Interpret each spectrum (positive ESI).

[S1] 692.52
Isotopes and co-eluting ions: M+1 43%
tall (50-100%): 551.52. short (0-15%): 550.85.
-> Reads as inorganic or metal-containing ion. Confidence 0.65. Observed at 78.1 min. Collision energy 35.

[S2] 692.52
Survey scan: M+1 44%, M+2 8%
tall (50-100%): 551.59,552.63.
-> Reads as inorganic or metal-containing ion. Confidence 0.65. Observed at 78.4 min. Collision energy 35.

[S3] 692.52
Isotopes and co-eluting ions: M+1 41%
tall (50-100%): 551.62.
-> Reads as inorganic or metal-containing ion. Confidence 0.65. Observed at 78.5 min. Collision energy 35.

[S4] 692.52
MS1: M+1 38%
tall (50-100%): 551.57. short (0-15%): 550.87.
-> Reads as inorganic or metal-containing ion. Confidence 0.65. Observed at 78.6 min. Collision energy 35.

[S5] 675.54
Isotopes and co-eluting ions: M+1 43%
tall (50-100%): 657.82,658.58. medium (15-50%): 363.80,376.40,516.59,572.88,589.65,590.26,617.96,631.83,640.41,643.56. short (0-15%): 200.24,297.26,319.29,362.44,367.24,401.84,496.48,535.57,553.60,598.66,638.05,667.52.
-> Reads as inorganic or metal-containing ion. Confidence 0.65. Observed at 79.3 min. Collision energy 35.

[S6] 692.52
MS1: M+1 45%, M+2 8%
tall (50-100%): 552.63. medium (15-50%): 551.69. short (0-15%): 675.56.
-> Reads as inorganic or metal-containing ion. Confidence 0.65. Observed at 79.9 min. Collision energy 35.

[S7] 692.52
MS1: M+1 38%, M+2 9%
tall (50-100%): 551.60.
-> Reads as inorganic or metal-containing ion. This scan alone may not settle the call. Confidence 0.78. Observed at 80.0 min. Collision energy 35.

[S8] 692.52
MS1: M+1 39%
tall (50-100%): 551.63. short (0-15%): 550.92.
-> Reads as inorganic or metal-containing ion. Confidence 0.80. Observed at 80.1 min. Collision energy 35.

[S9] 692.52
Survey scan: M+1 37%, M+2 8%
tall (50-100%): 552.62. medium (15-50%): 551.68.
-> Reads as inorganic or metal-containing ion. Confidence 0.65. Observed at 81.1 min. Collision energy 35.

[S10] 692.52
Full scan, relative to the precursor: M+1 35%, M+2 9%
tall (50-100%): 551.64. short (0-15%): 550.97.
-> Reads as inorganic or metal-containing ion. Confidence 0.65. Observed at 82.5 min. Collision energy 35.

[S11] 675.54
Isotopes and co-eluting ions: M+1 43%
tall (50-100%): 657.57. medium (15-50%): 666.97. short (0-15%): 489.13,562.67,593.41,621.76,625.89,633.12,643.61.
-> Reads as inorganic or metal-containing ion. Confidence 0.65. Observed at 83.0 min. Collision energy 35.

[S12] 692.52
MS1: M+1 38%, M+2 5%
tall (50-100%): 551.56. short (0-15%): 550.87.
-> Reads as inorganic or metal-containing ion. Confidence 0.65. Observed at 84.4 min. Collision energy 35.

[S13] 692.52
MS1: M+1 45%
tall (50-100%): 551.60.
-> Reads as inorganic or metal-containing ion. Confidence 0.65. Observed at 84.9 min. Collision energy 35.

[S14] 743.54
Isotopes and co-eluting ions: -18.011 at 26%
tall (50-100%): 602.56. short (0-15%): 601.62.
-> Tentative composition C41H77NO8P+. The selected precursor is its M+1 isotope peak. Observed at 85.1 min. Collision energy 35.

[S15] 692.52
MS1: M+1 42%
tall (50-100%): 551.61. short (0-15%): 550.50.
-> Reads as inorganic or metal-containing ion. Confidence 0.65. Observed at 85.2 min. Collision energy 35.

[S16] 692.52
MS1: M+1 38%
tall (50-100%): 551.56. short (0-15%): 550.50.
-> Reads as inorganic or metal-containing ion. Confidence 0.65. Observed at 86.4 min. Collision energy 35.

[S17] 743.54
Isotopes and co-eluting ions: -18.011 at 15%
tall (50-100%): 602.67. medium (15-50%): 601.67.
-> Tentative composition C41H77NO8P+. The selected precursor is its M+1 isotope peak. Observed at 86.6 min. Collision energy 35.

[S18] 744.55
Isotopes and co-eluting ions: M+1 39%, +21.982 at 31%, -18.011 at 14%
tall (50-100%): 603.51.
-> Tentative composition C41H77NO8P+. The selected precursor is its M+2 isotope peak. Observed at 86.7 min. Collision energy 35.

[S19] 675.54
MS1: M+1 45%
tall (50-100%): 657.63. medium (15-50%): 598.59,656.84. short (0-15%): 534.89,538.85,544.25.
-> Reads as inorganic or metal-containing ion. Confidence 0.65. Observed at 86.8 min. Collision energy 35.

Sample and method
Listed for the study as a whole: food metagenome, blank sample
Acquired on: LTQ-FT (Thermo Fisher Scientific)
This injection: organism: food metagenome; food: Cheeses (processed)
Study: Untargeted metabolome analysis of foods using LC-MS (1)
